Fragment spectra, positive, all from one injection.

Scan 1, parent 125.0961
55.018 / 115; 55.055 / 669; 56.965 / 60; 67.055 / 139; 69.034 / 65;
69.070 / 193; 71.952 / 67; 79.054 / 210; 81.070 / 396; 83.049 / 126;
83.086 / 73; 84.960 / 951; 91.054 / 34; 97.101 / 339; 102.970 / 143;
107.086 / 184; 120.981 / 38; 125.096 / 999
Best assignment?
Likely formula C8H12O ([M+H]+, ion C8H13O+). Retention time: 194 s.
Fragment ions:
  125.096: C8H13O+ precursor
  107.086: C8H11+ (loss of H2O)
  97.101: C7H13+ (loss of CO)
  83.086: C6H11+ (loss of C2H2O)
  83.049: C5H7O+ (loss of C3H6)
  81.070: C6H9+ (loss of C2H4O)
  79.054: C6H7+ (loss of C2H6O)
  69.070: C5H9+ (loss of C3H4O)
  69.034: C4H5O+ (loss of C4H8)
  67.055: C5H7+ (loss of C3H6O)
  55.055: C4H7+ (loss of C4H6O)
  55.018: C3H3O+ (loss of C5H10)

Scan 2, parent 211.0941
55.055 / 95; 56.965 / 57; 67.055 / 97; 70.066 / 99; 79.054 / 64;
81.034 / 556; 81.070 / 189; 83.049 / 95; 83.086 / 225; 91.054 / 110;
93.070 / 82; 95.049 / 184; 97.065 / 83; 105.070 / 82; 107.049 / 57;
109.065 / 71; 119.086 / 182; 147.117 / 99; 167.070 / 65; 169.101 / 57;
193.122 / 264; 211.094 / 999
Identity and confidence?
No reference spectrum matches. No confident formula. Small ions: 97.065 C6H9O+, 83.086 C6H11+, 83.049 C5H7O+, 81.070 C6H9+, 70.066 C4H8N+, 67.055 C5H7+, 55.055 C4H7+. Commonly read as 70.066 (proline immonium), though other structures fit. Retention time: 195 s.

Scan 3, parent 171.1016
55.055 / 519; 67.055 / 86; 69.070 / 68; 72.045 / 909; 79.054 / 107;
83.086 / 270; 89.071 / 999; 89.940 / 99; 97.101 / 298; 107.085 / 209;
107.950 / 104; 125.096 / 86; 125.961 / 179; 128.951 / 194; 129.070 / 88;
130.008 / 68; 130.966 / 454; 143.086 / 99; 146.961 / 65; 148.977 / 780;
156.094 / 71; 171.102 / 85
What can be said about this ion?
Composition C9H15O3+; not identified further. This scan alone may not settle the call. Retention time: 195 s.

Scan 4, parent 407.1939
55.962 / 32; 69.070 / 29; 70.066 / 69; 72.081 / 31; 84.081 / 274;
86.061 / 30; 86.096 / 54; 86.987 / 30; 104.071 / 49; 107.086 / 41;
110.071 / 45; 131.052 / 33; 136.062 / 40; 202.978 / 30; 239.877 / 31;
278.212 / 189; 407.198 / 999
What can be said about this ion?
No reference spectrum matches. No confident formula. Small ions: 110.071 C5H8N3+, 107.086 C8H11+, 104.071 C4H10NO2+, 86.096 C5H12N+, 86.061 C4H8NO+, 84.081 C5H10N+, 72.081 C4H10N+, 70.066 C4H8N+, 69.070 C5H9+. Commonly read as 110.071 (histidine immonium), 86.096 (leucine or isoleucine immonium), 84.081 (lysine or pipecolate immonium), though other structures fit. Retention time: 196 s.

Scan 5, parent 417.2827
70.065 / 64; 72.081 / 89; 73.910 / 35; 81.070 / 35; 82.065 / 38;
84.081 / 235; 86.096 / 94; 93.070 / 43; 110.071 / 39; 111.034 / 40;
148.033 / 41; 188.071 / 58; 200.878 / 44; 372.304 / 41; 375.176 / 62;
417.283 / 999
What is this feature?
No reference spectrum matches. No confident formula. Small ions: 110.071 C5H8N3+, 93.070 C7H9+, 86.096 C5H12N+, 84.081 C5H10N+, 82.065 C5H8N+, 81.070 C6H9+, 72.081 C4H10N+, 70.065 C4H8N+. Commonly read as 110.071 (histidine immonium), 86.096 (leucine or isoleucine immonium), 84.081 (lysine or pipecolate immonium), though other structures fit. Retention time: 197 s.

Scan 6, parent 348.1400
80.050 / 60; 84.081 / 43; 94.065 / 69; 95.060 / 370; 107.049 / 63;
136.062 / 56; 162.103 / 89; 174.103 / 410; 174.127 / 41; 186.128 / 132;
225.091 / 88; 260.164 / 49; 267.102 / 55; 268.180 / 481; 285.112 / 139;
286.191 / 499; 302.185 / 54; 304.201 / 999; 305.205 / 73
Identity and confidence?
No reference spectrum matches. No confident formula. Small ions: 136.062 C5H6N5+, 95.060 C5H7N2+, 94.065 C6H8N+, 80.050 C5H6N+. Retention time: 197 s.

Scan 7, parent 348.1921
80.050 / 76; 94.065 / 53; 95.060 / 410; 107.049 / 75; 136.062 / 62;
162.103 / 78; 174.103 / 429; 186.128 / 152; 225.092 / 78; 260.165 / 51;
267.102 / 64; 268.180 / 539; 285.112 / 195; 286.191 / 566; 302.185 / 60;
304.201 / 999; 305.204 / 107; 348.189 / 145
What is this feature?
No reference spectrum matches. Candidate ion formulas, none certain: C18H26N3O4+ 0.85. The first would be C18H25N3O4 as [M+H]+. Under C18H26N3O4+: assigned ions: 304.201 C17H26N3O2+, 302.185 C17H24N3O2+, 286.191 C17H24N3O+, 268.180 C17H22N3+, 260.165 C16H22NO2+, 225.092 C15H13O2+, 186.128 C13H16N+, 174.103 C10H12N3+, 162.103 C9H12N3+, 107.049 C7H7O+, 95.060 C5H7N2+, 94.065 C6H8N+, 80.050 C5H6N+. Losses from the precursor: CO2 to 304.201. Retention time: 197 s.

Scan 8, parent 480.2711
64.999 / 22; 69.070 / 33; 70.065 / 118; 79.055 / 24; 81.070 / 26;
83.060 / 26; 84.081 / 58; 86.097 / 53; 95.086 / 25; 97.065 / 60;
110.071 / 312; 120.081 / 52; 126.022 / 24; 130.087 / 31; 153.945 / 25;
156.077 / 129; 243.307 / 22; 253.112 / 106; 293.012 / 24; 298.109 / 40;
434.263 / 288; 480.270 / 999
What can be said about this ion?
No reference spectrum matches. Candidate ion formulas, none certain: C24H38N3O7+ 0.31. Small ions: 156.077 C6H10N3O2+, 130.087 C6H12NO2+, 120.081 C8H10N+, 110.071 C5H8N3+, 95.086 C7H11+, 86.097 C5H12N+, 84.081 C5H10N+, 83.060 C4H7N2+, 81.070 C6H9+, 79.055 C6H7+, 70.065 C4H8N+, 69.070 C5H9+. Commonly read as 120.081 (phenylalanine immonium), 110.071 (histidine immonium), 86.097 (leucine or isoleucine immonium), though other structures fit. Retention time: 197 s.

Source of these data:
Sample origin: Mus musculus
Instrument: Q Exactive
Sleep: ad libitum
Method: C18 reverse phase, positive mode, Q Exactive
Time: pre sleep deprivation
Treatment: BBS (control)
Material: stool
Extract: methanol-water (1:1)
Strain: C57BL/6N
Latitude and longitude as deposited: 42.06 N, 87.67 W
Project: ONR Primary - Stool
Tags: sleep, GNPS, ONR, Stool, Metabolomics
